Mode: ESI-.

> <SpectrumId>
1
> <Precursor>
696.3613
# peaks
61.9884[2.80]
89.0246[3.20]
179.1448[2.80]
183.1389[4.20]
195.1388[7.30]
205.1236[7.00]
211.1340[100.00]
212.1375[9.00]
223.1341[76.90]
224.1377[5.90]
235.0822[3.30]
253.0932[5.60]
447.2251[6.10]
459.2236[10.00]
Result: Best ion formula, uncertain: C35H54NO13-. Estimated probability 0.51. CE 27.5.
Assigned peaks: 459.2236: C22H35O10-; 447.2251: C21H35O10-; 253.0932: C9H17O8-; 223.1341: C13H19O3-; 211.1340: C12H19O3-; 205.1236: C13H17O2-; 195.1388: C12H19O2-; 183.1389: C11H19O2-

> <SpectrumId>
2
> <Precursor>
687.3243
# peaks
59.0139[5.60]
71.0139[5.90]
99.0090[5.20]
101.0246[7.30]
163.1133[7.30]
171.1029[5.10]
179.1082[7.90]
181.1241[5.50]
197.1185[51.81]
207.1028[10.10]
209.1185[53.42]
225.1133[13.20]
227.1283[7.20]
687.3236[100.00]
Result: C33H51O15-; most likely C33H52O15 as [M-H]-. No structure assigned. Estimated probability 0.79. CE 27.5.
Assigned peaks: 687.3236: precursor; 227.1283: C12H19O4-; 225.1133: C12H17O4-; 209.1185: C12H17O3-; 207.1028: C12H15O3-; 197.1185: C11H17O3-; 181.1241: C11H17O2-; 179.1082: C11H15O2-; 171.1029: C9H15O3-; 163.1133: C11H15O-; 101.0246: C4H5O3-; 99.0090: C4H3O3-; 71.0139: C3H3O2-; 59.0139: C2H3O2-

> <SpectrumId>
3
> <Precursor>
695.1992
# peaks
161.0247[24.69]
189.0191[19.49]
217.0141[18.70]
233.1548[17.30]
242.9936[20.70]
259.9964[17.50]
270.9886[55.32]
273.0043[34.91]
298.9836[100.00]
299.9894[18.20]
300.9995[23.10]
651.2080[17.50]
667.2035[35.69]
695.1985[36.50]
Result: Best ion formula, uncertain: C35H35O15-. Estimated probability 0.59. CE 27.5.
Assigned peaks: 695.1985: precursor; 667.2035: C34H35O14- (CO lost); 651.2080: C34H35O13- (CO2 lost); 233.1548: C15H21O2-; 161.0247: C9H5O3-

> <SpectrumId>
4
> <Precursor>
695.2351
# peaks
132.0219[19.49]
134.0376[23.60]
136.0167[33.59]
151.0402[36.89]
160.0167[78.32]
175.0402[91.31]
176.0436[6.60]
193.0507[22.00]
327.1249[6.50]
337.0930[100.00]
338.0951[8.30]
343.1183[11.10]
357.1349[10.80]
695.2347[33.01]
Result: Tentatively Pinoresinol-4'-o-[6'-o-(e)-feruloyl]-beta-glucopyranoside, COc1cc(C=CC(=O)OCC2OC(Oc3ccc(C4OCC5C(c6ccc(O)c(OC)c6)OCC45)cc3OC)C(O)C(O)C2O)ccc1O or a related isomer (C36H40O14, [M-H]-). Likely class: Lignan glycosides. Estimated probability 0.52. CE 27.5.
Assigned peaks: 695.2347: precursor; 357.1349: C20H21O6-; 343.1183: C19H19O6-; 337.0930: C16H17O8-; 327.1249: C19H19O5-; 193.0507: C10H9O4-; 175.0402: C10H7O3-; 151.0402: C8H7O3-; 136.0167: C7H4O3-•; 134.0376: C8H6O2-•
Ranked candidates for C36H40O14 [M-H]-: COc1cc(C=CC(=O)OC2C(Oc3ccc(C4OCC5C(c6ccc(O)c(OC)c6)OCC45)cc3OC)OC(CO)C(O)C2O)ccc1O (in silico), p=0.06; COc1cc(C=CC(=O)OC2C(O)C(CO)OC(Oc3ccc(C4OCC5C(c6ccc(O)c(OC)c6)OCC45)cc3OC)C2O)ccc1O (in silico), p=0.04; Pinoresinol-4'-o-[6'-o-(e)-feruloyl]-beta-glucopyranoside, COc1cc(C=CC(=O)OCC2OC(Oc3ccc(C4OCC5C(c6ccc(O)c(OC)c6)OCC45)cc3OC)C(O)C(O)C2O)ccc1O, p=0.03; something else, p=0.87

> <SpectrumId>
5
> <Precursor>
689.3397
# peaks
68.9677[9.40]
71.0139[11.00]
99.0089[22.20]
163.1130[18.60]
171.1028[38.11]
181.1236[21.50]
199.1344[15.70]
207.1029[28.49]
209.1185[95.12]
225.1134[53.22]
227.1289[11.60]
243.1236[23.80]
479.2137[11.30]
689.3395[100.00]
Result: Tentatively the lipid MGDG 24:4;O5 (C33H54O15, [M-H]-). Estimated probability 0.75. CE 27.5.
Assigned peaks: 689.3395: precursor; 479.2137: C21H35O12-; 243.1236: C12H19O5-; 227.1289: C12H19O4-; 225.1134: C12H17O4-; 209.1185: C12H17O3-; 207.1029: C12H15O3-; 199.1344: C11H19O3-; 181.1236: C11H17O2-; 171.1028: C9H15O3-; 163.1130: C11H15O-; 99.0089: C4H3O3-; 71.0139: C3H3O2-

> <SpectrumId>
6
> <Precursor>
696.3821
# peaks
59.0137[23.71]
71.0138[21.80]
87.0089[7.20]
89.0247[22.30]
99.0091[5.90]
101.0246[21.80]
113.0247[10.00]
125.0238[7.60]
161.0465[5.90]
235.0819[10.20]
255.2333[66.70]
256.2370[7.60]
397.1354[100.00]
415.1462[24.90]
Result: Small ions: 113.0247 C5H5O3-, 101.0246 C4H5O3-, 99.0091 C4H3O3-, 89.0247 C3H5O3-, 87.0089 C3H3O3-, 71.0138 C3H3O2-, 59.0137 C2H3O2-. Often a marker: 89.0247 (lactate); isomers are possible. Formula: undetermined. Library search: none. CE 27.5.

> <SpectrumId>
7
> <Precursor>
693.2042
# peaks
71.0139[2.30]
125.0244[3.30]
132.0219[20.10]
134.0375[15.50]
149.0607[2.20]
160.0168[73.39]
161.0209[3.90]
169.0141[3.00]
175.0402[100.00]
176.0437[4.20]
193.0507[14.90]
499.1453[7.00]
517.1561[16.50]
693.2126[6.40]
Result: Tentatively Securoside A, COc1cc(C=CC(=O)OCC2OC(OC3(CO)OC(CO)C(O)C3OC(=O)C=Cc3ccc(O)c(OC)c3)C(O)C(O)C2O)ccc1O or a related isomer (C32H38O17, [M-H]-). Likely class: Cinnamic acids and derivatives. Estimated probability 0.50. CE 27.5.
Assigned peaks: 693.2126: precursor; 517.1561: C22H29O14-; 499.1453: C22H27O13-; 193.0507: C10H9O4-; 175.0402: C10H7O3-; 134.0375: C8H6O2-•

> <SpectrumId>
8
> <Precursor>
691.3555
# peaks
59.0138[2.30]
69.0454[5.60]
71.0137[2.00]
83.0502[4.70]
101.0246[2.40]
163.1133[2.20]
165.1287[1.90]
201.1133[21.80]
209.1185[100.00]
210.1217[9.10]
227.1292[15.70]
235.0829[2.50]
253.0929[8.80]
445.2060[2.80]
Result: Best ion formula, uncertain: C33H55O15-. Estimated probability 0.51. CE 27.5.
Assigned peaks: 253.0929: C9H17O8-; 227.1292: C12H19O4-; 209.1185: C12H17O3-; 201.1133: C10H17O4-; 83.0502: C5H7O-

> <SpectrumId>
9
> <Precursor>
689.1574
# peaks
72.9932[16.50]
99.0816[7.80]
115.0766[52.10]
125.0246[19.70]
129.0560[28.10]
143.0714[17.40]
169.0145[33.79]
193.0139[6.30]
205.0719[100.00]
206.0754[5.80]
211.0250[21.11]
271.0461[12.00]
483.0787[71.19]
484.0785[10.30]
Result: Best ion formula, uncertain: C28H33O20-. Estimated probability 0.82. CE 27.5.
Assigned peaks: 483.0787: C20H19O14-; 271.0461: C11H11O8-; 211.0250: C9H7O6-; 205.0719: C8H13O6-; 193.0139: C9H5O5-; 169.0145: C7H5O5-; 143.0714: C7H11O3-; 129.0560: C6H9O3-; 125.0246: C6H5O3-; 115.0766: C6H11O2-; 99.0816: C6H11O-; 72.9932: C2HO3-

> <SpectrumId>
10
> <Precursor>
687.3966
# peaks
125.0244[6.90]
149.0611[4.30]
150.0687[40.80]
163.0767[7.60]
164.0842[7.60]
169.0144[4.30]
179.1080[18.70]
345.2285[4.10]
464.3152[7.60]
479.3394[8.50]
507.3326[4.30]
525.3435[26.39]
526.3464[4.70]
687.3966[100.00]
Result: Losses from the precursor: C6H10O5 to 525.3435, C6H12O6 to 507.3326. Tentative formulas, best first: C35H59O13- (score 0.88, explains 90%). If C35H59O13-: assigned ions: 525.3435 C29H49O8-, 507.3326 C29H47O7-, 479.3394 C28H47O6-, 345.2285 C18H33O6-, 179.1080 C11H15O2-, 169.0144 C7H5O5-, 163.0767 C10H11O2-, 149.0611 C9H9O2-, 125.0244 C6H5O3-. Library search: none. CE 27.5.

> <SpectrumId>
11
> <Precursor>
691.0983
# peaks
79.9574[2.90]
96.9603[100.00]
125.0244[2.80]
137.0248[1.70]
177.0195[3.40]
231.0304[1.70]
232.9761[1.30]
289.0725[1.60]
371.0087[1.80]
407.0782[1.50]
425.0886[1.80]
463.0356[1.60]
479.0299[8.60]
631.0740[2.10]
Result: Tentative formulas, best first: C30H27O17S- (score 0.11, explains 96%). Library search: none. CE 27.5.

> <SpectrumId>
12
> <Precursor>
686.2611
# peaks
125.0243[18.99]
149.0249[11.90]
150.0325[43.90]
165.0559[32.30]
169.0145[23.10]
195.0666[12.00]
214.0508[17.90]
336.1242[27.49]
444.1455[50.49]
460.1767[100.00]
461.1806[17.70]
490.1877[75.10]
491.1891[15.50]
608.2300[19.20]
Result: Best ion formula, uncertain: C38H40NO11-. Estimated probability 0.80. CE 27.5.
Assigned peaks: 608.2300: C36H34NO8- (C2H6O3 lost); 490.1877: C28H28NO7-; 460.1767: C27H26NO6-; 444.1455: C26H22NO6-; 336.1242: C20H18NO4-; 214.0508: C12H8NO3-; 195.0666: C10H11O4-; 169.0145: C7H5O5-; 165.0559: C9H9O3-; 150.0325: C8H6O3-•; 149.0249: C8H5O3-; 125.0243: C6H5O3-

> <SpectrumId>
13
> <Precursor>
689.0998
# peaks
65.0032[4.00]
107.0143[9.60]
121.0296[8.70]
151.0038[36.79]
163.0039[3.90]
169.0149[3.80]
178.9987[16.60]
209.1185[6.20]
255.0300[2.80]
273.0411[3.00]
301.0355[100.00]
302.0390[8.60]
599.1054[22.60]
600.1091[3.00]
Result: C30H25O19-; most likely C29H24O17 as [M+HCOO]-. No structure assigned. Likely class: Flavonoids. Estimated probability 0.80. CE 27.5.
Assigned peaks: 599.1054: C28H23O15- (C2H2O4 lost); 301.0355: C15H9O7-; 121.0296: C7H5O2-; 65.0032: C4HO-

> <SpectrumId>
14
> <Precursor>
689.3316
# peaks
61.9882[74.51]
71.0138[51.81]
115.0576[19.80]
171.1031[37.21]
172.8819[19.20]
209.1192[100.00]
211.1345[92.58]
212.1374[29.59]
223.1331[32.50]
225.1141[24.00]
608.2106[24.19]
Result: Small ions: 171.1031 C9H15O3-, 71.0138 C3H3O2-. Formula: undetermined. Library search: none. CE 27.5.

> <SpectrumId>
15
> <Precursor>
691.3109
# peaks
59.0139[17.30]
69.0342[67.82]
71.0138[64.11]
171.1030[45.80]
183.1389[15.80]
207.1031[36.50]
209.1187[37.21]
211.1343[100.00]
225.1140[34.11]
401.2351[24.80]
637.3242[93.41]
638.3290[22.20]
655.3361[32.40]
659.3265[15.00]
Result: Losses from the precursor: HCl to 655.3361. Small ions: 171.1030 C9H15O3-, 71.0138 C3H3O2-, 59.0139 C2H3O2-. Formula: undetermined. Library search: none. CE 27.5.

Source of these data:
Study organism: Persicaria chinensis
Acquired on: Q Exactive
Project: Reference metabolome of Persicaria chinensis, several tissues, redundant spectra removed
